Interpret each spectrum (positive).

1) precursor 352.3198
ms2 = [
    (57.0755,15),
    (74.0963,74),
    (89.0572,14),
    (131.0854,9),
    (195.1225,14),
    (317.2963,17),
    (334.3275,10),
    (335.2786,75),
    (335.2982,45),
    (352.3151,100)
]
Low-mass fragments fit 131.0854 C10H11+, 74.0963 C4H12N+. Elutes at 1.4 min.

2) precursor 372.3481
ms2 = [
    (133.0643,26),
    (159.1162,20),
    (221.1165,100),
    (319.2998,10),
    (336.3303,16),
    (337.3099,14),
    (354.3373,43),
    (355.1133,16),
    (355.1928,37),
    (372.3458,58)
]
Best ion formula, uncertain: C22H46NO3+. This scan alone may not settle the call. Elutes at 1.4 min.

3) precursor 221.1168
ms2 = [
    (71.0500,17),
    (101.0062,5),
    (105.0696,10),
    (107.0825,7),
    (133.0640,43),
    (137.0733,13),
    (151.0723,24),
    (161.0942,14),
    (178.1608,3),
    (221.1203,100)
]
Losses from the precursor: C2H4O2 to 161.0942. Low-mass fragments fit 105.0696 C8H9+, 71.0500 C4H7O+. Elutes at 1.4 min.

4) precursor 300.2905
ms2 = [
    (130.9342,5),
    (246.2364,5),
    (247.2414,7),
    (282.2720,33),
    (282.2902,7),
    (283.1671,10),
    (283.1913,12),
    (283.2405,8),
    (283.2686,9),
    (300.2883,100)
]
Composition C18H38NO2+; not identified further. Elutes at 1.4 min.

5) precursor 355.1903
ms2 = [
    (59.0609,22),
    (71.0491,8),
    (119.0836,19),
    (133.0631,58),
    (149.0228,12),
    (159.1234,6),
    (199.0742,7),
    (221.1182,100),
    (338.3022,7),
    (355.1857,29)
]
Best ion formula, uncertain: C22H27O4+. This scan alone may not settle the call. Estimated probability 0.78. Elutes at 1.4 min.
Peaks: 71.0491 C4H7O+; 149.0228 C8H5O3+; 199.0742 C13H11O2+; 221.1182 C13H17O3+

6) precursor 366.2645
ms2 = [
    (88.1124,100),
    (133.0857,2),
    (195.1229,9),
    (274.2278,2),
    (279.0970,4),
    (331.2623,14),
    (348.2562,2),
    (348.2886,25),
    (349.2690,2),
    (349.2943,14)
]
Candidate ion formulas, none certain: C21H36NO4+, score 0.70. The first would be C21H35NO4 as [M+H]+. Low-mass fragments fit 88.1124 C5H14N+. Elutes at 1.4 min.

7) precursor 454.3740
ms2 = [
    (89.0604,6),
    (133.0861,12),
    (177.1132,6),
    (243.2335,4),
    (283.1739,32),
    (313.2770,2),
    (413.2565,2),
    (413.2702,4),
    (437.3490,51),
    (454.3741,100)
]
[M+NH4]+ of C23H48O7; a weak lead is CCCCCCCCCCCOCCOCCOCCOCCOCCOCCO or something close to it. Likely class: Organooxygen compounds. Estimated probability 0.50. Elutes at 1.4 min.
Peaks: 89.0604 C4H9O2+; 133.0861 C6H13O3+; 177.1132 C8H17O4+; 243.2335 C15H31O2+; 283.1739 C12H27O7+; 437.3490 C23H49O7+; 454.3741 precursor
Ranked candidates for C23H48O7 [M+NH4]+: CCCCCCCCCCCOCCOCCOCCOCCOCCOCCO, p=0.39; CCCCCCCCCC(C)OCCOCCOCCOCCOCCOCCO (in silico), p=0.03; something else, p=0.58

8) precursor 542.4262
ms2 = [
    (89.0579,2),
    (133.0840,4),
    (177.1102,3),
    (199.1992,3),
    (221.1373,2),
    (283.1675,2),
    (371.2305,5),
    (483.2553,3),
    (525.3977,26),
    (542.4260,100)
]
Ion C27H60NO9+, likely [M+NH4]+ of C27H56O9; structure open. This scan alone may not settle the call. Estimated probability 0.78. Elutes at 1.4 min.
Peaks: 221.1373 C10H21O5+; 525.3977 C27H57O9+; 542.4260 precursor
Ranked candidates for C27H56O9 [M+NH4]+: CCCCCCCCCCCOCCOCCOCCOCCOCCOCCOCCOCCO, p=0.33; something else, p=0.67

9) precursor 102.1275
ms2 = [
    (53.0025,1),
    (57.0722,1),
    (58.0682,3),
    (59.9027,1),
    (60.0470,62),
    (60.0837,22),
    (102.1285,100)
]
Best ion formula, uncertain: C6H16N+. Elutes at 1.4 min.

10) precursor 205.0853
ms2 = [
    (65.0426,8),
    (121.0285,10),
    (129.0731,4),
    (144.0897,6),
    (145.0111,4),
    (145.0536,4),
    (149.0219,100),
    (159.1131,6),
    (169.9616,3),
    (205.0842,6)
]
Best ion formula, uncertain: C12H13O3+. Possibly formed in the source. Elutes at 1.4 min.

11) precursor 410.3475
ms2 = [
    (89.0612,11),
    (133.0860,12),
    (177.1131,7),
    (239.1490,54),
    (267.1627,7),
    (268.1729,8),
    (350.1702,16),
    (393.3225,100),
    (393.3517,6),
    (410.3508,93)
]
[M+NH4]+ of C21H44O6; a weak lead is 2-[2-[2-[2-(2-undecoxyethoxy)ethoxy]ethoxy]ethoxy]ethanol, CCCCCCCCCCCOCCOCCOCCOCCOCCO or something close to it. Likely class: Organooxygen compounds. Estimated probability 0.53. Elutes at 1.5 min.
Peaks: 239.1490 C10H23O6+; 393.3225 C21H45O6+; 410.3508 precursor
Ranked candidates for C21H44O6 [M+NH4]+: 2-[2-[2-[2-(2-undecoxyethoxy)ethoxy]ethoxy]ethoxy]ethanol, CCCCCCCCCCCOCCOCCOCCOCCOCCO, p=0.53; CCCCCCCCCC(C)OCCOCCOCCOCCOCCO, p=0.06; CCCCCCCC(C)CCOCCOCCOCCOCCOCCO, p=0.05; CCCCCCCCC(C)COCCOCCOCCOCCOCCO, p=0.05; something else, p=0.31

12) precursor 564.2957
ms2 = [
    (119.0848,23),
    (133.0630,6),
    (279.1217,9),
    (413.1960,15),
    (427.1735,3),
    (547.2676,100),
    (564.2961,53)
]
Best ion formula, uncertain: C33H42NO7+. Estimated probability 0.57. Elutes at 1.5 min.
Peaks: 119.0848 C9H11+; 279.1217 C15H19O5+; 413.1960 C24H29O6+; 547.2676 C33H39O7+; 564.2961 precursor

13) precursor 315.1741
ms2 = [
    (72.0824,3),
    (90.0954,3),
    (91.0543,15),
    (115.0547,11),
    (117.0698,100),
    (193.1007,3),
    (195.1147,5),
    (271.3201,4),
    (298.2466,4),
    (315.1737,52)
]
Best ion formula, uncertain: C23H23O+. Estimated probability 0.78. Elutes at 1.5 min.
Peaks: 91.0543 C7H7+; 115.0547 C9H7+; 117.0698 C9H9+; 315.1737 precursor

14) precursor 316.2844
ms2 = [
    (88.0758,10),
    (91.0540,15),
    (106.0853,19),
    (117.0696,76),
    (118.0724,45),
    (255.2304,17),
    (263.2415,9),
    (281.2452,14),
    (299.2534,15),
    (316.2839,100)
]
Composition C18H38NO3+; not identified further. This scan alone may not settle the call. Estimated probability 0.91. Elutes at 1.5 min.
Peaks: 88.0758 C4H10NO+; 91.0540 C7H7+; 106.0853 C4H12NO2+; 117.0696 C9H9+; 255.2304 C16H31O2+; 316.2839 precursor
Ranked candidates: N,N-bis(2-hydroxyethyl)tetradecanamide, CCCCCCCCCCCCCC(=O)N(CCO)CCO as [M+H]+, p=0.32; FA 18:1+1O, CCCCCCCCC1OC1CCCCCCCC(=O)O as [M+NH4]+, p=0.13; 12-Oxooctadecanoic acid, CCCCCCC(=O)CCCCCCCCCCC(=O)O as [M+NH4]+, p=0.04; 10-Oxooctadecanoic acid, CCCCCCCCC(=O)CCCCCCCCC(=O)O as [M+NH4]+, p=0.03; something else, p=0.48

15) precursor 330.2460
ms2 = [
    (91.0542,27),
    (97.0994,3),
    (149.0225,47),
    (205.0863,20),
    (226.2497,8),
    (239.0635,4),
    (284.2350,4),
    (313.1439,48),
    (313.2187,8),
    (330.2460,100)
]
Composition C18H36NO2S+; not identified further. Elutes at 1.5 min.

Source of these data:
This injection: run type: pooled QC; method: positive mode QTOF
Data set: Metabolomics Workbench ST000680 - GNPS - Functional genomics study on Non Alcoholic fatty liver disease (NAFLD) - part III
Keywords: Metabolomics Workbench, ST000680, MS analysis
